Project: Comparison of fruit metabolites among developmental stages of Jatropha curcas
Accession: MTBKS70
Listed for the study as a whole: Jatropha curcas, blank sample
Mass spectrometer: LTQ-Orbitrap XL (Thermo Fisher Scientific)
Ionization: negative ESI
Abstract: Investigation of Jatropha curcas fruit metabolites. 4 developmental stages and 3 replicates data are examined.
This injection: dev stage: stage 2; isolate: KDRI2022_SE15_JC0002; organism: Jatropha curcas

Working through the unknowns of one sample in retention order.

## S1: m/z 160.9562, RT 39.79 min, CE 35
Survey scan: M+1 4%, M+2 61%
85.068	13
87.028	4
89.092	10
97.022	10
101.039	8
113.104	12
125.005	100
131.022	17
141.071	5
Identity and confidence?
Ion formula probably C6H3Cl2O-. This scan alone may not settle the call. Much of the strong signal is not assigned to this ion.

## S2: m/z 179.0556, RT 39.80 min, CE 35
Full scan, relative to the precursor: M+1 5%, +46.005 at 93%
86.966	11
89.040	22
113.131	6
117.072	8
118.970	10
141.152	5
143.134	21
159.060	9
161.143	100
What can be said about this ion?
Ion formula probably C6H11O6-. This scan alone may not settle the call. Much of the strong signal is not assigned to this ion.

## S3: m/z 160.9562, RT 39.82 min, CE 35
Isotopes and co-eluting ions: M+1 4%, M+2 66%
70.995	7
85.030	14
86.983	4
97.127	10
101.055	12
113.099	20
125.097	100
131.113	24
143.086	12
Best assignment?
Ion formula probably C6H3Cl2O-. This scan alone may not settle the call. Much of the strong signal is not assigned to this ion.

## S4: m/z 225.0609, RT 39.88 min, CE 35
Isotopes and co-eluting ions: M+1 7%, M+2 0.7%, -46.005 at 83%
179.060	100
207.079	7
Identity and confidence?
Ion formula probably C7H13O8-. This ion alone may not settle the call. Much of the strong signal is not assigned to this ion.

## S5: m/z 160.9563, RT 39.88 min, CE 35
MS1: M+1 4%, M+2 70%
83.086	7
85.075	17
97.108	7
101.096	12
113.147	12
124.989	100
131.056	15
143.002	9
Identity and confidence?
Ion formula probably C6H3Cl2O-. This scan alone may not settle the call. Much of the strong signal is not assigned to this ion.

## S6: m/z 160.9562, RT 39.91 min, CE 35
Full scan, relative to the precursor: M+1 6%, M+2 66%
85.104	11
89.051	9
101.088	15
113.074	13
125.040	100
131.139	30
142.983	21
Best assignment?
Ion formula probably C6H3Cl2O-. This scan alone may not settle the call. Much of the strong signal is not assigned to this ion.

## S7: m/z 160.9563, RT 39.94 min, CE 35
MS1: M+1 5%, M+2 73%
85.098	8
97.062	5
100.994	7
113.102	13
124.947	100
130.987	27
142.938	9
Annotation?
Ion formula probably C6H3Cl2O-. This scan alone may not settle the call. Much of the strong signal is not assigned to this ion.

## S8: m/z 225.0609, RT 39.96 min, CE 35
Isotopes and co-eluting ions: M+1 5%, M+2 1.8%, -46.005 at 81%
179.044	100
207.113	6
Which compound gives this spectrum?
Ion formula probably C7H13O8-. This ion alone may not settle the call. Much of the strong signal is not assigned to this ion.

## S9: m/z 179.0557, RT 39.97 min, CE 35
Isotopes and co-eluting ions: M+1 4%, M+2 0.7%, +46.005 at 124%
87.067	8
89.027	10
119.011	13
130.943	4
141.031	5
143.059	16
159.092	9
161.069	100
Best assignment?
Ion formula probably C6H11O6-. This scan alone may not settle the call. Much of the strong signal is not assigned to this ion.

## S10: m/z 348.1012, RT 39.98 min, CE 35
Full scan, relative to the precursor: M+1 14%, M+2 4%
207.016	100
304.039	81	C13H10N3O4S-
Which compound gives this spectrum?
[M-H]- of C16H19N3O4S; a weak lead is Ampicillin, CC1(C)SC2C(NC(=O)C(N)c3ccccc3)C(=O)N2C1C(=O)O or something close to it. This scan alone may not settle the call. Estimated probability 0.56.
Ranked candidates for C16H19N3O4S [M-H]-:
Ampicillin, CC1(C)SC2C(NC(=O)C(N)c3ccccc3)C(=O)N2C1C(=O)O, p=0.56
CC1(C)SC2CN(NC(=O)Cc3ccccc3)C(=O)N2C1C(=O)O, p=0.06
Penicillin T, CC1(C)SC2C(NC(=O)Cc3ccc(N)cc3)C(=O)N2C1C(=O)O, p=0.06
cephradine, CC1=C(C(=O)O)N2C(=O)C(NC(=O)C(N)C3=CCC=CC3)C2SC1, p=0.04
none of these, p=0.28

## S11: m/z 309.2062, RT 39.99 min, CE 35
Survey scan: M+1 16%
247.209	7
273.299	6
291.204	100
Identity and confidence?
Ion formula probably C18H29O4-. This scan alone may not settle the call. Much of the strong signal is not assigned to this ion.

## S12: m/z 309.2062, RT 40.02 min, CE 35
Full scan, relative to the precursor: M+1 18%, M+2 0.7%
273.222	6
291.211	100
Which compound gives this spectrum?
Ion formula probably C18H29O4-. This scan alone may not settle the call. Much of the strong signal is not assigned to this ion.

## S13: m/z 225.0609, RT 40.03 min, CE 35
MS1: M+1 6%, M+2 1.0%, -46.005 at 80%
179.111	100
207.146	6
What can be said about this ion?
Ion formula probably C7H13O8-. This ion alone may not settle the call. Much of the strong signal is not assigned to this ion.

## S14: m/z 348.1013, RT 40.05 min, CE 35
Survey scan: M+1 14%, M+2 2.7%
207.013	100	C10H7O3S-
304.059	80
Identity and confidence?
[M-H]- of C16H19N3O4S; a weak lead is Ampicillin, CC1(C)SC2C(NC(=O)C(N)c3ccccc3)C(=O)N2C1C(=O)O or something close to it. This scan alone may not settle the call. Estimated probability 0.56.
Ranked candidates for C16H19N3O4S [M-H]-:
Ampicillin, CC1(C)SC2C(NC(=O)C(N)c3ccccc3)C(=O)N2C1C(=O)O, p=0.56
CC1(C)SC2CN(NC(=O)Cc3ccccc3)C(=O)N2C1C(=O)O, p=0.06
Penicillin T, CC1(C)SC2C(NC(=O)Cc3ccc(N)cc3)C(=O)N2C1C(=O)O, p=0.06
cephradine, CC1=C(C(=O)O)N2C(=O)C(NC(=O)C(N)C3=CCC=CC3)C2SC1, p=0.04
none of these, p=0.28

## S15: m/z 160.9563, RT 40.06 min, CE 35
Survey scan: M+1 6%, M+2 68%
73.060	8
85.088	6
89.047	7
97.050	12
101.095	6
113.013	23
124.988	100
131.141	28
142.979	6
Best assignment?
Ion formula probably C6H3Cl2O-. This scan alone may not settle the call. Much of the strong signal is not assigned to this ion.

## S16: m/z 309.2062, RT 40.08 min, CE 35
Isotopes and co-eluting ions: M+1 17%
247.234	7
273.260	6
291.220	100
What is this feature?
Ion formula probably C18H29O4-. This scan alone may not settle the call. Much of the strong signal is not assigned to this ion.
